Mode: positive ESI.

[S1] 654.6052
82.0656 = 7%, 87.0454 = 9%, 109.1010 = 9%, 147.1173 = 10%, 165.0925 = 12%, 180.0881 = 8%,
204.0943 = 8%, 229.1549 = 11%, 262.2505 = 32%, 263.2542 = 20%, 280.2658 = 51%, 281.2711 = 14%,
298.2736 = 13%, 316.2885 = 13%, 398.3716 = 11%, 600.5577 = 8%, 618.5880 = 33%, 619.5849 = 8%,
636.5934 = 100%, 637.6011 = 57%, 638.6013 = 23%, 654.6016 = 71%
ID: Ion formula probably C40H80NO5+. Observed at 598 s.

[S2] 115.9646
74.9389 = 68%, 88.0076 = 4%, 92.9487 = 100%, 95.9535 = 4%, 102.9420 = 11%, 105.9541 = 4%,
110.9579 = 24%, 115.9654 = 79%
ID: Likely inorganic or metal-containing ion. Confidence 0.80. Observed at 616 s.

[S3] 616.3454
86.0596 = 5% "C4H8NO+", 98.9868 = 16%, 162.1345 = 4%, 184.0350 = 5%, 207.0095 = 7%, 225.0201 = 8%,
243.0280 = 23% "C6H12O8P+", 268.0522 = 5%, 282.2831 = 4%, 286.0703 = 100% "C8H17NO8P+", 287.0523 = 4% "C8H16O9P+", 287.0767 = 12% "C12H15O8+",
288.0715 = 5% "C11H14NO8+", 313.2696 = 22%, 314.2765 = 5%, 331.2887 = 7%, 365.7608 = 5%, 411.9808 = 5%,
497.7387 = 5%, 598.3318 = 8%, 603.3981 = 5%, 614.3400 = 7%
ID: C27H55NO12P+; most likely C27H54NO12P as [M+H]+. No structure assigned. Confidence 0.75. Observed at 606 s.

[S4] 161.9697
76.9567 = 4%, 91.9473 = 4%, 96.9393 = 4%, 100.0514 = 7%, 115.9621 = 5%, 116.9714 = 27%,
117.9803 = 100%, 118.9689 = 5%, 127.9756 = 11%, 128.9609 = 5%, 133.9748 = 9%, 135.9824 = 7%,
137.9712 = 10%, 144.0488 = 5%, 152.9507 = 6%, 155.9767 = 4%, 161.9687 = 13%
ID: Likely inorganic or metal-containing ion. Confidence 0.80. Observed at 616 s.

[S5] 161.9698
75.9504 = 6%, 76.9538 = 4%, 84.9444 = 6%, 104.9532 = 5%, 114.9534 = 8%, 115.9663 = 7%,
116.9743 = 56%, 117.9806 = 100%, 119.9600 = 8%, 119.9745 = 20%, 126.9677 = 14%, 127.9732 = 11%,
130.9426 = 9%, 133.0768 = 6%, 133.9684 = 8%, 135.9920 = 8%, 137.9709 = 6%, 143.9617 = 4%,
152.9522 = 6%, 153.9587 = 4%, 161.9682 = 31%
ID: Likely inorganic or metal-containing ion. Confidence 0.80. Observed at 616 s.

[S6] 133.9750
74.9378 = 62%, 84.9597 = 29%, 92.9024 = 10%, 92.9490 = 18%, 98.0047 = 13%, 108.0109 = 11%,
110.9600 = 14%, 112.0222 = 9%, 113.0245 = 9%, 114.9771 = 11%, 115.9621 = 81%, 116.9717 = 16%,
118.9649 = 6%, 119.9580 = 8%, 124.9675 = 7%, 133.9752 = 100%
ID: Likely inorganic or metal-containing ion. Confidence 0.80. Observed at 617 s.

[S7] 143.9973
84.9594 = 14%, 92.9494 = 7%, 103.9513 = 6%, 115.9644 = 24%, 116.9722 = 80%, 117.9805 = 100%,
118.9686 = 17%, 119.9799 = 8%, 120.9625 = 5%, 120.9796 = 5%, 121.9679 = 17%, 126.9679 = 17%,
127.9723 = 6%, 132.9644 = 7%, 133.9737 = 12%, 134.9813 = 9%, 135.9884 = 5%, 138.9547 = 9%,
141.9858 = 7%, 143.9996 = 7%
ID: Likely inorganic or metal-containing ion. Confidence 0.80. Observed at 618 s.

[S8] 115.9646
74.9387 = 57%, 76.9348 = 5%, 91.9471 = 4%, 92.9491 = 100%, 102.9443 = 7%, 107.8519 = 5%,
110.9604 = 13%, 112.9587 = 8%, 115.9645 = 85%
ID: Likely inorganic or metal-containing ion. Confidence 0.80. Observed at 615 s.

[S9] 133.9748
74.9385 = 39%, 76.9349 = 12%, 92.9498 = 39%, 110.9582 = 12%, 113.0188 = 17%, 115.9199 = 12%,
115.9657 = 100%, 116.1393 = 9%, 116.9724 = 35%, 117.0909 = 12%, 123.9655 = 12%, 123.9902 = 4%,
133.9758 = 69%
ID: Likely inorganic or metal-containing ion. Confidence 0.80. Observed at 616 s.

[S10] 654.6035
81.0716 = 8%, 109.1038 = 8%, 111.1160 = 10%, 121.1008 = 10% "C9H13+", 125.0970 = 7% "C8H13O+", 139.1183 = 6%,
143.0845 = 6%, 251.2569 = 7%, 252.2626 = 8%, 262.2540 = 15% "C18H32N+", 263.2484 = 10%, 280.2628 = 23% "C18H34NO+",
298.2707 = 18%, 352.3158 = 6%, 356.3478 = 11%, 601.5908 = 6%, 618.5890 = 7%, 619.5894 = 13%,
636.5944 = 100% "C40H78NO4+ (H2O lost)", 637.5994 = 52%, 638.5900 = 10%, 654.6046 = 67% "C40H80NO5+ (precursor)"
ID: C40H80NO5+; most likely C40H79NO5 as [M+H]+. No structure assigned. Confidence 0.80. Observed at 597 s.

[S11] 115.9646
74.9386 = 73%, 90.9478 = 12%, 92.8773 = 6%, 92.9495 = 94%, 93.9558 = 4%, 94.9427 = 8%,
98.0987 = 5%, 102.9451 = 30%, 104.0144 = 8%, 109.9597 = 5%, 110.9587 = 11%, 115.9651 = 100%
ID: Likely inorganic or metal-containing ion. Confidence 0.80. Observed at 619 s.

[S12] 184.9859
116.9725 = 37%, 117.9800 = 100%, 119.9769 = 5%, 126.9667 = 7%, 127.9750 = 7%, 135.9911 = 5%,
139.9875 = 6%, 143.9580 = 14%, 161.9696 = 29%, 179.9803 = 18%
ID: Likely inorganic or metal-containing ion. Confidence 0.80. Observed at 615 s.

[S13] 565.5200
81.0716 = 8%, 83.0870 = 11%, 85.1022 = 8% "C6H13+", 95.0870 = 11%, 97.1014 = 10% "C7H13+", 111.0806 = 7% "C7H11O+",
123.1150 = 7%, 129.0886 = 7%, 135.1166 = 9% "C10H15+", 143.1068 = 8% "C8H15O2+", 153.1267 = 6%, 165.0915 = 9% "C10H13O2+",
171.1391 = 7% "C10H19O2+", 177.1638 = 6% "C13H21+", 195.1736 = 6%, 247.2421 = 32% "C18H31+", 265.2526 = 100% "C18H33O+", 266.2557 = 19%,
283.2623 = 23%, 284.2669 = 6%, 529.4954 = 11%, 547.5070 = 6%
ID: Ion formula C36H69O4+; adduct and structure open. This scan alone may not settle the call. Confidence 0.98. Observed at 603 s.

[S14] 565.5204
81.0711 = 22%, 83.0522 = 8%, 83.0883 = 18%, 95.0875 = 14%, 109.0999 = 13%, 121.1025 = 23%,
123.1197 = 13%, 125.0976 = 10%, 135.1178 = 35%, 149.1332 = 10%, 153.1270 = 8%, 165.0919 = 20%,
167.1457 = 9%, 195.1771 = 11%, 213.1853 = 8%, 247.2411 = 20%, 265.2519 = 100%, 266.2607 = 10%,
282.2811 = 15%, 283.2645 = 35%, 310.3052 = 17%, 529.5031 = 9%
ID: Ion formula C36H69O4+; adduct and structure open. This scan alone may not settle the call. Observed at 601 s.

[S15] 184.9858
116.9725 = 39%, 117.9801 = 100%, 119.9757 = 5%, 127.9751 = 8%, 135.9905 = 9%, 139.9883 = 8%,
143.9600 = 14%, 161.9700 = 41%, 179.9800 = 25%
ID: Likely inorganic or metal-containing ion. Confidence 0.80. Observed at 616 s.

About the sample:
Sample origin: Homo sapiens
MS platform: maXis
Preparation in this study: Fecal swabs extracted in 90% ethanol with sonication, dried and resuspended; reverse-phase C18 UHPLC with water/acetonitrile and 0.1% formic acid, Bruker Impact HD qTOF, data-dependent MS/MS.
Extract: 90% ethanol
Material: feces (swab extract)
Title: AMG 500 09202016
Accession: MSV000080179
